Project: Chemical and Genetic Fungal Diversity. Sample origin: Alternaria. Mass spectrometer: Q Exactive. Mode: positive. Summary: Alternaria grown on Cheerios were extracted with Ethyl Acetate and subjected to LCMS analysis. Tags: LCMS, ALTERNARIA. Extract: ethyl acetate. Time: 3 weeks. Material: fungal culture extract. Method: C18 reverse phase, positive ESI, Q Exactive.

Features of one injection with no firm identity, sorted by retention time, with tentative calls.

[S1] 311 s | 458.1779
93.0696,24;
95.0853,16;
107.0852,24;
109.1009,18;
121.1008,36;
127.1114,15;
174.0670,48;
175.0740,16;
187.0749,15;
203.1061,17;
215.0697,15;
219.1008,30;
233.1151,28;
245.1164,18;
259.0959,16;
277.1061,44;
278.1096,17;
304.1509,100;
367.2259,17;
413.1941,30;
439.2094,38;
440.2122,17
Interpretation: Small ions: 127.1114 C8H15O+, 121.1008 C9H13+, 109.1009 C8H13+, 107.0852 C8H11+, 95.0853 C7H11+, 93.0696 C7H9+.

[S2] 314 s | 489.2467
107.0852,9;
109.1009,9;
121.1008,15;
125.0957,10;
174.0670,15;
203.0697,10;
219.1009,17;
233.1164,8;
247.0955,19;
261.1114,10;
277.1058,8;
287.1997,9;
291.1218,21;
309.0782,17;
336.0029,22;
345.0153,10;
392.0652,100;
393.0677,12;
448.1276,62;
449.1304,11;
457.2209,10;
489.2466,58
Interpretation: Best ion formula, uncertain: C27H37O8+. Much of the strong signal is not assigned to this ion.

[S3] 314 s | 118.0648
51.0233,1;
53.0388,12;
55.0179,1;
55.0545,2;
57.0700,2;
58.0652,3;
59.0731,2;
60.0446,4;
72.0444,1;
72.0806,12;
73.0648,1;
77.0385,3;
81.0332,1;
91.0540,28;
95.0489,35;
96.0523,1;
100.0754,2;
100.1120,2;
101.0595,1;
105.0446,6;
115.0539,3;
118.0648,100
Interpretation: Composition C8H8N+; not identified further. This scan alone may not settle the call.

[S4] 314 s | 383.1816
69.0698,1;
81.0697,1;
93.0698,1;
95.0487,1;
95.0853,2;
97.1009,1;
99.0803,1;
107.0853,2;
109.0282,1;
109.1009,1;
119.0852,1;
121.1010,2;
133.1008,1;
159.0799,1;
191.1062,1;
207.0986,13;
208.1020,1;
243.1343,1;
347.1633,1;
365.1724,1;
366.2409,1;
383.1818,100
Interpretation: Best ion formula, uncertain: C21H28NaO5+.
Peak formulas, by exact mass: 383.1818: C21H28NaO5+ (precursor); 365.1724: C21H26NaO4+; 243.1343: C14H20NaO2+; 207.0986: C10H16NaO3+; 191.1062: C12H15O2+; 159.0799: C11H11O+; 133.1008: C10H13+; 121.1010: C9H13+; 119.0852: C9H11+; 109.1009: C8H13+; 109.0282: C6H5O2+; 107.0853: C8H11+; 99.0803: C6H11O+; 97.1009: C7H13+; 95.0853: C7H11+; 95.0487: C6H7O+; 93.0698: C7H9+; 81.0697: C6H9+; 69.0698: C5H9+
Candidates for C21H28O5 [M+Na]+, with the chance of each: 0.34 Aldosterone, CC12CCC(=O)C=C1CCC1C2C(O)CC2(C=O)C(C(=O)CO)CCC12; 0.04 Ganomycin A, CC(=CCCC(C)=CCCC(=CCc1cc(O)ccc1O)C(=O)O)CO; 0.62 none of these

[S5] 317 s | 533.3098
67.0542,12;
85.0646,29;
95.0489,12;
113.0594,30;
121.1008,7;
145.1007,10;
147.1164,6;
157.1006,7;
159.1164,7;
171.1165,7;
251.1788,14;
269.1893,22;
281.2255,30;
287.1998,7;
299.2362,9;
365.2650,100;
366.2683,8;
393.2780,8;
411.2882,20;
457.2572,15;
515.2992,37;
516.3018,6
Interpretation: Ion C30H45O8+, likely [M+H]+ of C30H44O8; structure open.
Peak formulas, by exact mass: 515.2992: C30H43O7+; 457.2572: C27H37O6+; 411.2882: C27H39O3+; 393.2780: C27H37O2+; 299.2362: C21H31O+; 287.1998: C19H27O2+; 281.2255: C21H29+; 269.1893: C19H25O+; 251.1788: C19H23+; 171.1165: C13H15+; 159.1164: C12H15+; 157.1006: C12H13+; 147.1164: C11H15+; 145.1007: C11H13+; 121.1008: C9H13+; 113.0594: C6H9O2+; 95.0489: C6H7O+; 85.0646: C5H9O+; 67.0542: C5H7+

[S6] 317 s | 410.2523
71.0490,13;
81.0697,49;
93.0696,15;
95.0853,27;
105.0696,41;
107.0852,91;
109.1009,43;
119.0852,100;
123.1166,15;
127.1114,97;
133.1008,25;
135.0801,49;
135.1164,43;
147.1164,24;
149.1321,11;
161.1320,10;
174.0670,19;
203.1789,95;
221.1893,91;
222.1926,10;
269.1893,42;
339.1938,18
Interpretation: Ion C22H36NO6+, likely [M+NH4]+ of C22H32O6; structure open. Likely class: Prenol lipids.
Peak formulas, by exact mass: 339.1938: C22H27O3+; 269.1893: C19H25O+; 221.1893: C15H25O+; 203.1789: C15H23+; 174.0670: C11H10O2+•; 161.1320: C12H17+; 149.1321: C11H17+; 147.1164: C11H15+; 135.1164: C10H15+; 135.0801: C9H11O+; 133.1008: C10H13+; 127.1114: C8H15O+; 123.1166: C9H15+; 119.0852: C9H11+; 109.1009: C8H13+; 107.0852: C8H11+; 105.0696: C8H9+; 95.0853: C7H11+; 93.0696: C7H9+; 81.0697: C6H9+; 71.0490: C4H7O+

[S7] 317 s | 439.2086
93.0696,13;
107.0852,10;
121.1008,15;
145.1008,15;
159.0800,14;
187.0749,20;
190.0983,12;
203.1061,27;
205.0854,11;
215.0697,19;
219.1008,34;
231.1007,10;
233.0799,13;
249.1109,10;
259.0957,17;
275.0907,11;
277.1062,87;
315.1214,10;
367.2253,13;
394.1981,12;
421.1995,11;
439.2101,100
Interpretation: Ion C26H31O6+, likely [M+H]+ of C26H30O6; structure open.
Peak formulas, by exact mass: 439.2101: C26H31O6+ (precursor); 421.1995: C26H29O5+; 367.2253: C24H31O3+; 315.1214: C18H19O5+; 277.1062: C15H17O5+; 275.0907: C15H15O5+; 259.0957: C15H15O4+; 249.1109: C14H17O4+; 233.0799: C13H13O4+; 231.1007: C14H15O3+; 219.1008: C13H15O3+; 215.0697: C13H11O3+; 205.0854: C12H13O3+; 203.1061: C13H15O2+; 190.0983: C12H14O2+•; 187.0749: C12H11O2+; 159.0800: C11H11O+; 145.1008: C11H13+; 121.1008: C9H13+; 107.0852: C8H11+; 93.0696: C7H9+

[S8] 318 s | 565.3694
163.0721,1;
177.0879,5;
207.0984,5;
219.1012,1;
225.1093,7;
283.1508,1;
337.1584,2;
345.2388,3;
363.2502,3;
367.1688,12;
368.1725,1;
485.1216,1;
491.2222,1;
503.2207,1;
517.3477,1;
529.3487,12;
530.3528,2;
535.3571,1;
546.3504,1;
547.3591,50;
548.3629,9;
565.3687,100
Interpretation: Ion C30H54NaO8+, likely [M+Na]+ of C30H54O8; structure open. Likely class: Prenol lipids.
Peak formulas, by exact mass: 565.3687: C30H54NaO8+ (precursor); 547.3591: C30H52NaO7+; 363.2502: C20H36NaO4+; 345.2388: C20H34NaO3+; 225.1093: C10H18NaO4+; 207.0984: C10H16NaO3+; 177.0879: C9H14NaO2+

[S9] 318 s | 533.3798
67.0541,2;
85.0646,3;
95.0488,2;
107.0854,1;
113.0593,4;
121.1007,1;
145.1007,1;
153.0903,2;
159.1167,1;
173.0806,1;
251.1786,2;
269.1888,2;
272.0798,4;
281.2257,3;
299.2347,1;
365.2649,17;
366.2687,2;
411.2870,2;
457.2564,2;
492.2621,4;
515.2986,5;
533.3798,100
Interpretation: Tentative formulas, best first: C30H54NaO6+, score 0.26. Small ions: 173.0806 C8H13O4+, 159.1167 C12H15+, 145.1007 C11H13+, 121.1007 C9H13+, 113.0593 C6H9O2+, 107.0854 C8H11+, 95.0488 C6H7O+, 85.0646 C5H9O+, 67.0541 C5H7+.

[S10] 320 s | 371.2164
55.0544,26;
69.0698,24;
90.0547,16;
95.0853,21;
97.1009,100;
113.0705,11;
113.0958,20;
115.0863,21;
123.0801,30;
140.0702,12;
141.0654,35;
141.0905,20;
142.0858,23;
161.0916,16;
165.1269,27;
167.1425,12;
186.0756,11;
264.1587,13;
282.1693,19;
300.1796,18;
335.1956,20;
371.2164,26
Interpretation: Best ion formula, uncertain: C21H32NaO4+. This scan alone may not settle the call.
Peak formulas, by exact mass: 371.2164: C21H32NaO4+ (precursor); 167.1425: C11H19O+; 165.1269: C11H17O+; 141.0905: C8H13O2+; 123.0801: C8H11O+; 113.0958: C7H13O+; 97.1009: C7H13+; 95.0853: C7H11+; 69.0698: C5H9+; 55.0544: C4H7+

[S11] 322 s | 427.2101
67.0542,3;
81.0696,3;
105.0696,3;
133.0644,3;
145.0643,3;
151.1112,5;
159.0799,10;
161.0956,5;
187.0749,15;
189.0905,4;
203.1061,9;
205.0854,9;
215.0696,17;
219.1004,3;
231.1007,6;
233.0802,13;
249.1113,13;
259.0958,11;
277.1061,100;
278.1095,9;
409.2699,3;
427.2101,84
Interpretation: Best ion formula, uncertain: C25H31O6+. This scan alone may not settle the call.
Peak formulas, by exact mass: 427.2101: C25H31O6+ (precursor); 277.1061: C15H17O5+; 259.0958: C15H15O4+; 249.1113: C14H17O4+; 233.0802: C13H13O4+; 231.1007: C14H15O3+; 215.0696: C13H11O3+; 205.0854: C12H13O3+; 203.1061: C13H15O2+; 187.0749: C12H11O2+; 161.0956: C11H13O+; 159.0799: C11H11O+; 151.1112: C10H15O+

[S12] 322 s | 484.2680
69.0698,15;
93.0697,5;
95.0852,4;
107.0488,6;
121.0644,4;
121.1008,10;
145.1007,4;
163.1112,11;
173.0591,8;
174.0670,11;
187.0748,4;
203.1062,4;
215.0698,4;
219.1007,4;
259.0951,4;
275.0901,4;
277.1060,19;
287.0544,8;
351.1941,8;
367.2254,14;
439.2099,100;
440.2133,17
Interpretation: Best ion formula, uncertain: C28H38NO6+. This scan alone may not settle the call.
Peak formulas, by exact mass: 439.2099: C26H31O6+; 367.2254: C24H31O3+; 351.1941: C23H27O3+; 287.0544: C15H11O6+; 277.1060: C15H17O5+; 203.1062: C13H15O2+; 174.0670: C11H10O2+•; 173.0591: C11H9O2+; 163.1112: C11H15O+; 145.1007: C11H13+; 121.1008: C9H13+; 107.0488: C7H7O+; 93.0697: C7H9+; 69.0698: C5H9+

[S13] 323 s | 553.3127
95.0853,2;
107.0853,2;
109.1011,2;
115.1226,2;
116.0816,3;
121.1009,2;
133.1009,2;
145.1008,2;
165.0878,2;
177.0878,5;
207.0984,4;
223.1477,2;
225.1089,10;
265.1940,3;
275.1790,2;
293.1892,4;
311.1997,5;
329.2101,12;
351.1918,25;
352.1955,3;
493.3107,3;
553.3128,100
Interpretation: Small ions: 145.1008 C11H13+, 133.1009 C10H13+, 121.1009 C9H13+, 116.0816 C4H10N3O+, 115.1226 C6H15N2+, 109.1011 C8H13+, 107.0853 C8H11+, 95.0853 C7H11+.

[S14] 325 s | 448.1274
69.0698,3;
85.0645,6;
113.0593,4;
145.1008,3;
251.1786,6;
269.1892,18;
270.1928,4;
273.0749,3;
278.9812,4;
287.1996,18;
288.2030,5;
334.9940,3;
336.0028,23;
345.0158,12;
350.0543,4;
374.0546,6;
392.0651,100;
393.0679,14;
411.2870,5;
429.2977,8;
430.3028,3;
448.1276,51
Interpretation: Likely metal adduct ion.

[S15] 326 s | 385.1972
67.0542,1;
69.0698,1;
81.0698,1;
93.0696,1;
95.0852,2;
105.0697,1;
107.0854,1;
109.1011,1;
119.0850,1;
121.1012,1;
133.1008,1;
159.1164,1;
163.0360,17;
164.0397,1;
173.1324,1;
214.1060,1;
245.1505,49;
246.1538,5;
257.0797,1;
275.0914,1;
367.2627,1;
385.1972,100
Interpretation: Ion C21H30NaO5+, likely [M+Na]+ of C21H30O5; structure open.
Peak formulas, by exact mass: 385.1972: C21H30NaO5+ (precursor); 245.1505: C14H22NaO2+; 163.0360: C7H8NaO3+
Candidates for C21H30O5 [M+Na]+, with the chance of each: 0.06 Talarolutin A, CC1CC(=O)C2=C(O1)OC1(C)CCC3C(C)(C)C(O)CC(=O)C3(C)C1C2; 0.04 CC1CC(=O)C2=C(O1)OC1(C)CCC3(O)C(C)(C)CCC(=O)C3(C)C1C2; 0.90 none of these
